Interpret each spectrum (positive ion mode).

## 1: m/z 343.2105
{139.0027; 100 | 157.0132; 88 C6H5O5+ | 57.0702; 16 C4H9+ | 111.0077; 4 C5H3O3+ | 175.0238; 2}
[M+H]+ of C18H30O6; a weak lead is tributyl (Z)-prop-1-ene-1,2,3-tricarboxylate, CCCCOC(=O)C=C(CC(=O)OCCCC)C(=O)OCCCC or something close to it. Class: Carboxylic acids and derivatives. Observed at 1490 s.

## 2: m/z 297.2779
{69.0700; 100 C5H9+ | 83.0855; 93 C6H11+ | 97.1012; 76 C7H13+ | 95.0855; 72 C7H11+ | 57.0702; 67 C4H9+ | 121.1012; 66 C9H13+ | 135.1168; 61 C10H15+ | 81.0699; 60 C6H9+ | 71.0856; 51 C5H11+ | 149.1325; 44 C11H17+ | 107.0855; 42 C8H11+ | 109.1012; 42 C8H13+ | 93.0699; 36 C7H9+ | 111.1168; 35 C8H15+ | 55.0545; 32 C4H7+ | 97.0648; 31 C6H9O+ | 67.0543; 29 C5H7+ | 85.1012; 28 C6H13+ | 247.2417; 23 C18H31+ loss of CH6O2 | 163.1481; 22 C12H19+ | 111.0804; 21 C7H11O+ | 123.1168; 17 C9H15+ | 125.0962; 14 C8H13O+ | 79.0542; 14 C6H7+ | 139.1117; 13 C9H15O+ | 177.1637; 13 | 265.2519; 13 C18H33O+ loss of CH4O | 191.1792; 9 | 59.0606; 9 | 153.1275; 9 C10H17O+ | 125.1325; 8 C9H17+ | 137.1324; 7 C10H17+ | 73.0648; 6 C4H9O+ | 85.0647; 5 C5H9O+ | 129.0909; 5 C7H13O2+ | 83.0491; 5 C5H7O+}
Tentatively the lipid FA 18:1 methyl ester (C19H36O2, [M+H]+). Observed at 1487 s.

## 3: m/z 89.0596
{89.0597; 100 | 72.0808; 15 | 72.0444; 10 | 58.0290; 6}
Best ion formula, uncertain: C4H9O2+. This ion alone may not settle the call. Observed at 1488 s.

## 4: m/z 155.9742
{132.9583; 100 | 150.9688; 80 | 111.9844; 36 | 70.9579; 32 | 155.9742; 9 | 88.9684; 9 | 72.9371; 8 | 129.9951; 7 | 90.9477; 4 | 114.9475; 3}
Reads as inorganic or metal-containing ion. Observed at 1496 s.

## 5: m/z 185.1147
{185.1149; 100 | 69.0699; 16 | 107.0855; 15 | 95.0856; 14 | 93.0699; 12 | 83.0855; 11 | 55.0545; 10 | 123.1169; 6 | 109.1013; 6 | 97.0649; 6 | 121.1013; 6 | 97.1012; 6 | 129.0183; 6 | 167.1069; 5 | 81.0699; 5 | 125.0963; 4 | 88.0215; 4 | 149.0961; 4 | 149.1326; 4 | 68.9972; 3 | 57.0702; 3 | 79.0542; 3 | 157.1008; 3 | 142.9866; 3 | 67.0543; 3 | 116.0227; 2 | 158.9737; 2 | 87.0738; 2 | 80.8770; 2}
Low-mass fragments fit 57.0702 C4H9+. Formula candidates: C8H18NaO3+ (71% of fragment height). Observed at 1497 s.

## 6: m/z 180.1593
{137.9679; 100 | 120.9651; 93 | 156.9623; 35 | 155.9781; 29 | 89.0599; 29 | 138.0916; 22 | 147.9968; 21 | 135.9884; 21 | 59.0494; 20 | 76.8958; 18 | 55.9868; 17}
Reads as inorganic or metal-containing ion. Observed at 1494 s.

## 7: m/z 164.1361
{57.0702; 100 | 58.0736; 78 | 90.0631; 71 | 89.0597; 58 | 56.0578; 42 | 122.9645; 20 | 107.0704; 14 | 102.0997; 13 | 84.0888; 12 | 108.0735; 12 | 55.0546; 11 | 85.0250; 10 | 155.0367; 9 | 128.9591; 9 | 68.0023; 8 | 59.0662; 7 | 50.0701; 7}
Neutral losses: C4H8 to 108.0735. Observed at 1493 s.

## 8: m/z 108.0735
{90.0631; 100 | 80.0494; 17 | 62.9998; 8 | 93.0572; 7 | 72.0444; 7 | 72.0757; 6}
Best ion formula, uncertain: C4H11O3+. The selected precursor is its M+1 isotope peak. Observed at 1492 s.

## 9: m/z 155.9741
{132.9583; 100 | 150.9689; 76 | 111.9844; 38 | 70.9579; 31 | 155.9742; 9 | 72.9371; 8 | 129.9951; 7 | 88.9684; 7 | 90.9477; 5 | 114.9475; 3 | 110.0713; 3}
Reads as inorganic or metal-containing ion. Observed at 1489 s.

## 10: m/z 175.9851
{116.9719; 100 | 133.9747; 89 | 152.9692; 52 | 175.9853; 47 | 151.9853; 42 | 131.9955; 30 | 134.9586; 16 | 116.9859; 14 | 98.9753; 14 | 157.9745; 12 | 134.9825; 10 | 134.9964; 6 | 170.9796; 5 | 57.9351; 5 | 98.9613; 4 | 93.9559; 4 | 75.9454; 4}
Reads as inorganic or metal-containing ion. Observed at 1489 s.

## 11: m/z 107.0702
{89.0597; 100 C4H9O2+ loss of H2O | 91.0542; 10 | 63.0442; 4 C2H7O2+ loss of C2H4O | 107.0703; 4 C4H11O3+ (precursor) | 105.0699; 3 | 59.0705; 2}
Likely Diethylene glycol, OCCOCCO (C4H10O3, [M+H]+). Class: Organooxygen compounds. Observed at 1491 s.
Chance of each structure for C4H10O3 [M+H]+: Diethylene glycol, OCCOCCO (0.71) | none of these (0.29)

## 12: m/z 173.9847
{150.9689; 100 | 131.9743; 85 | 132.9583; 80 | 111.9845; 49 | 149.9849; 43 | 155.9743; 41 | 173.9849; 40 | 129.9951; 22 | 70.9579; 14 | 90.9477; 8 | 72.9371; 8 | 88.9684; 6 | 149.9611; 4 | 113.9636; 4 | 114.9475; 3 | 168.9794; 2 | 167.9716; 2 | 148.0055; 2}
Reads as inorganic or metal-containing ion. Observed at 1499 s.

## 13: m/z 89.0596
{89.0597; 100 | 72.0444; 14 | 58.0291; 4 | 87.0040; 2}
Best ion formula, uncertain: C4H9O2+. May be an in-source fragment. Observed at 1496 s.

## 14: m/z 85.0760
{85.0760; 100 C4H9N2+ (precursor) | 67.0544; 25 | 68.0496; 25 C4H6N+ loss of NH3 | 58.0654; 16 C3H8N+ loss of HCN | 57.0701; 9 | 56.0499; 6 C3H6N+ loss of CH3N | 65.0387; 2 | 57.0450; 2 C2H5N2+ loss of C2H4 | 78.9271; 2 | 57.0532; 2 | 57.0338; 1}
Likely formula C4H8N2 ([M+H]+, ion C4H9N2+). Observed at 1490 s.
Chance of each structure for C4H8N2 [M+H]+: 4-aminobutanenitrile, N#CCCCN (0.11) | none of these (0.89)

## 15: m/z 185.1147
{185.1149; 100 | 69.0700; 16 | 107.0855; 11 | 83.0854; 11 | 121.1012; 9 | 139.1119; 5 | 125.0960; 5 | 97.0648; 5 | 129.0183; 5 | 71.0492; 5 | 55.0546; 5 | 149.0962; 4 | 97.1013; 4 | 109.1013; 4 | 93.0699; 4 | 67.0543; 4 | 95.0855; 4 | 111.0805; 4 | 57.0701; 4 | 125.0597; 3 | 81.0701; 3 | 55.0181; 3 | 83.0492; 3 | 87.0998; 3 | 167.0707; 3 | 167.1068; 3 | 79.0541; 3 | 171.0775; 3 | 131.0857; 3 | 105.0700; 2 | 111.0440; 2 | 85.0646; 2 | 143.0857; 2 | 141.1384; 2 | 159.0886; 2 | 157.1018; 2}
Low-mass fragments fit 125.0597 C7H9O2+, 111.0805 C7H11O+, 111.0440 C6H7O2+, 57.0701 C4H9+. Formula candidates: C8H18NaO3+ (75% of fragment height). Observed at 1489 s.

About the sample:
Sample origin: Mus musculus
Mass spectrometer: Thermo Exactive Plus Orbitrap
Run details: genotype: wild type; material: bone marrow-derived macrophages; method: HILIC, positive mode; time: 9 h; treatment: LPS; chromatography: HILIC; XBridge BEH Amide (150 x 2.1mm, 2.5um)
Data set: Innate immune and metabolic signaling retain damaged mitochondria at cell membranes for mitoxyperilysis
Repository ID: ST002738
